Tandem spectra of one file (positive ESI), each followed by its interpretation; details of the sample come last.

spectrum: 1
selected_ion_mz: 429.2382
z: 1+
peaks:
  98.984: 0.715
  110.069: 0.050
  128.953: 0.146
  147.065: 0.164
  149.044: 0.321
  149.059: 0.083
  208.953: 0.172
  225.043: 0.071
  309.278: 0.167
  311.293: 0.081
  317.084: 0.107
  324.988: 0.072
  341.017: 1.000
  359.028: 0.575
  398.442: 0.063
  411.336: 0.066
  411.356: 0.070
Likely siloxane background ion. RT 32.7 min.

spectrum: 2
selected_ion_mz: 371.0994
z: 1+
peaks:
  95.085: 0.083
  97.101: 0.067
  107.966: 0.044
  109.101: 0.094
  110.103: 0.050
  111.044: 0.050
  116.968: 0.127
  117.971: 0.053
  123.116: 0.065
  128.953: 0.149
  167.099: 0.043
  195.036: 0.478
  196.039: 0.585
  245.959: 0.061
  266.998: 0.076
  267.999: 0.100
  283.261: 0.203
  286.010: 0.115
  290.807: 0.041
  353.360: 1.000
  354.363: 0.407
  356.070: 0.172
Likely siloxane background ion. A better scan would help confirm this. RT 34.2 min.

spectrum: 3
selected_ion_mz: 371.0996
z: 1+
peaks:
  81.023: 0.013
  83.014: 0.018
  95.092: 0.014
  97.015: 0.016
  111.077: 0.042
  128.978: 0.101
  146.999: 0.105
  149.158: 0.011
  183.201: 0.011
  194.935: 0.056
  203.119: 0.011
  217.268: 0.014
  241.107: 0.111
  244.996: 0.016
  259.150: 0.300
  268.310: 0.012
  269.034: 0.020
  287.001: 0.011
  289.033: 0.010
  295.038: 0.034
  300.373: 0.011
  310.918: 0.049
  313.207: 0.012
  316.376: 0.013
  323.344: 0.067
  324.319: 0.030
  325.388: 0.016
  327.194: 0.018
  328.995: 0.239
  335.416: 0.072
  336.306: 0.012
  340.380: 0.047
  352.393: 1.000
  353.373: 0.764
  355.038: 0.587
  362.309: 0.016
Likely siloxane background ion. A better scan would help confirm this. RT 34.3 min.

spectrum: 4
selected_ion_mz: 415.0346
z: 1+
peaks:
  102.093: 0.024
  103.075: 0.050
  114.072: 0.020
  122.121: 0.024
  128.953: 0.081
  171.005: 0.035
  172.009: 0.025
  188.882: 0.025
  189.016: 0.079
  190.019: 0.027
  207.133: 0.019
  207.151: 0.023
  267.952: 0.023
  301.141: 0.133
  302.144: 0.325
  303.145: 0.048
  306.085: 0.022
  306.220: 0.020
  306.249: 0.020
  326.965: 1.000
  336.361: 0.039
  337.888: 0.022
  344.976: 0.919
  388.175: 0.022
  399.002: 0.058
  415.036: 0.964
Likely inorganic or metal-containing ion. RT 33.9 min.

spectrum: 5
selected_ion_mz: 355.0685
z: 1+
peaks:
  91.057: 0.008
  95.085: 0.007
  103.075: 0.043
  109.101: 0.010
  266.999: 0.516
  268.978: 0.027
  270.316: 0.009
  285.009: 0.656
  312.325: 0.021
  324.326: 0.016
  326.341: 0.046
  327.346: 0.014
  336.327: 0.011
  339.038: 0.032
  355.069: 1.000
Likely siloxane background ion. RT 33.9 min.

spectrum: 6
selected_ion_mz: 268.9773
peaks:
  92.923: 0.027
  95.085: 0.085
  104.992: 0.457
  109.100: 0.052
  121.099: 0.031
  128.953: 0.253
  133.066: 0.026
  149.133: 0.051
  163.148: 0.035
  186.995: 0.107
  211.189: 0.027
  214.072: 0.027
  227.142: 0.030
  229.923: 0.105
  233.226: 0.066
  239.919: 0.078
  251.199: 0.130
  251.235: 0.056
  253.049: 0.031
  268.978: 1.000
No formula scored well. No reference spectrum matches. RT 34.0 min.

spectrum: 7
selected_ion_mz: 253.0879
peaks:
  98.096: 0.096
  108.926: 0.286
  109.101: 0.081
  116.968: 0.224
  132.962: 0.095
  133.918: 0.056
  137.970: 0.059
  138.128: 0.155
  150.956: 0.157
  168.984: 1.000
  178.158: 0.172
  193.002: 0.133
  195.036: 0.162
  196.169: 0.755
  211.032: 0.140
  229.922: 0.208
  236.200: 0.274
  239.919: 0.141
Small ions: 109.101 C8H13+. No formula scored well. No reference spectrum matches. RT 32.9 min.

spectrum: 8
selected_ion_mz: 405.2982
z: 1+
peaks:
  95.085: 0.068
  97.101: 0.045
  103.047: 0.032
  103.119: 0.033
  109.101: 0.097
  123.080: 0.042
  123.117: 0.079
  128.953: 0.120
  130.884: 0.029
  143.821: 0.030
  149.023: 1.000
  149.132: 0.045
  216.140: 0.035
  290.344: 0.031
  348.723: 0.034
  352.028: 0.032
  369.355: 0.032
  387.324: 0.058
Tentative composition C25H41O4+. RT 34.3 min.
Peaks: 95.085 = C7H11+; 97.101 = C7H13+; 109.101 = C8H13+; 123.080 = C8H11O+; 123.117 = C9H15+; 149.023 = C8H5O3+; 149.132 = C11H17+

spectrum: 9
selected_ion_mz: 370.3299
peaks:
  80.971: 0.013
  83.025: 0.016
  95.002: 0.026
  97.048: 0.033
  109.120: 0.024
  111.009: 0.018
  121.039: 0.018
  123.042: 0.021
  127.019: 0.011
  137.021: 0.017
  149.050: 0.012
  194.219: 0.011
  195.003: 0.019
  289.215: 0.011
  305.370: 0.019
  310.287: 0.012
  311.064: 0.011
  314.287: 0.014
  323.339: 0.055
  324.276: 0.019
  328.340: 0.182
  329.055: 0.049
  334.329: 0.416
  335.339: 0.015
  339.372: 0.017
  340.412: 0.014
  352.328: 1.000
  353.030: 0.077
Tentative composition C22H44NO3+. A better scan would help confirm this. Some main peaks are unassigned, so the spectrum may be mixed. RT 33.3 min.

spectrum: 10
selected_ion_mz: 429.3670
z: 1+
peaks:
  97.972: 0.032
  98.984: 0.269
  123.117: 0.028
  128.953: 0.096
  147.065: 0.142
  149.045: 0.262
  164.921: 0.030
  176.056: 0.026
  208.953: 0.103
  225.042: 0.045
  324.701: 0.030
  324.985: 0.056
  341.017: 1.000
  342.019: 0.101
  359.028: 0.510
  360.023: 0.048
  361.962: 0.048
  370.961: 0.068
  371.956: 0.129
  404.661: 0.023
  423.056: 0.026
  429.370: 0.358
Likely siloxane background ion. RT 33.9 min.

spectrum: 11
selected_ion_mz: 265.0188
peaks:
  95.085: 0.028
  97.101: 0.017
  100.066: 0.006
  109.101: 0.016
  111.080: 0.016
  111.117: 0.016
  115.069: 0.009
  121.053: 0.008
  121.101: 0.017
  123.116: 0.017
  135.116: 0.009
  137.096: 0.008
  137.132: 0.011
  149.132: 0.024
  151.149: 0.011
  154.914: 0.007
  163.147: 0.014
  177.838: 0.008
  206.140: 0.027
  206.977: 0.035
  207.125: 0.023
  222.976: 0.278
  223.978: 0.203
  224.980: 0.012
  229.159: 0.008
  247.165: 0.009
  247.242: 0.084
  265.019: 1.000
No formula scored well. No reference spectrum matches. RT 34.1 min.

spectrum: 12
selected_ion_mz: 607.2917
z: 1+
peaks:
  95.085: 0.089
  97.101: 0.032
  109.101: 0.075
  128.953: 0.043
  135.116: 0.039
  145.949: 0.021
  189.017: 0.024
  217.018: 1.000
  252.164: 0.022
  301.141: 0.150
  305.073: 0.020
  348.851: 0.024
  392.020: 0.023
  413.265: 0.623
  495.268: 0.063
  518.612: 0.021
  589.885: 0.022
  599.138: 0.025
Small ions: 109.101 C8H13+, 95.085 C7H11+. No formula scored well. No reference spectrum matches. RT 32.7 min.

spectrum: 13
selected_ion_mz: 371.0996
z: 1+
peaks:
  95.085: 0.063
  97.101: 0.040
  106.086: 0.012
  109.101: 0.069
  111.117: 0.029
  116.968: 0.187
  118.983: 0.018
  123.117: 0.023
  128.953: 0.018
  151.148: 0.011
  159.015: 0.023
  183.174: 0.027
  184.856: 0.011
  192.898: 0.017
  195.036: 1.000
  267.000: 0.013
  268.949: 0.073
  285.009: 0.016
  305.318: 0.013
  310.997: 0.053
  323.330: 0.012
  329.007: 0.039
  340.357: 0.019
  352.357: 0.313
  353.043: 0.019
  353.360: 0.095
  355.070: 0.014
Likely siloxane background ion. A better scan would help confirm this. RT 34.3 min.

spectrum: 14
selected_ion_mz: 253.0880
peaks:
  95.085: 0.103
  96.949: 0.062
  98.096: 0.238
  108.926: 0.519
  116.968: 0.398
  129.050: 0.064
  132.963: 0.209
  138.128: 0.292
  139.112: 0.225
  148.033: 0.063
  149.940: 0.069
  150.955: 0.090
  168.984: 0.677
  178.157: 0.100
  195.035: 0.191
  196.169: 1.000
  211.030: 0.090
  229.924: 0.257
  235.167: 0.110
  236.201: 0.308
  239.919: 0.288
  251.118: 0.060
Small ions: 139.112 C9H15O+, 95.085 C7H11+. No formula scored well. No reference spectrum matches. RT 33.9 min.

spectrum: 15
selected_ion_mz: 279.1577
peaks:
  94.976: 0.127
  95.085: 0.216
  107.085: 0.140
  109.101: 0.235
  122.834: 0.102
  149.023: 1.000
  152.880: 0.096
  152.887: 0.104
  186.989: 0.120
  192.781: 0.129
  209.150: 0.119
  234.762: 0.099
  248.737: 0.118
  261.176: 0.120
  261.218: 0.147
Ion C16H23O4+, likely [M+H]+ of C16H22O4; structure open. RT 33.1 min.
Peaks: 95.085 = C7H11+; 107.085 = C8H11+; 109.101 = C8H13+; 149.023 = C8H5O3+
Candidates for C16H22O4 [M+H]+, with the chance of each: Dibutyl phthalate, CCCCOC(=O)c1ccccc1C(=O)OCCCC (9%); Octyl hydrogen phthalate, CCCCCCCCOC(=O)c1ccccc1C(=O)O (3%); none of these (88%)

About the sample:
Sample origin: Homo sapiens
Mass spectrometer: LTQ Orbitrap Velos
Run details: treatment: MERS-CoV expressing RFP infection; time: 0 hours; material: Calu-3 2B4 cells; method: lipidomics, positive mode
Title: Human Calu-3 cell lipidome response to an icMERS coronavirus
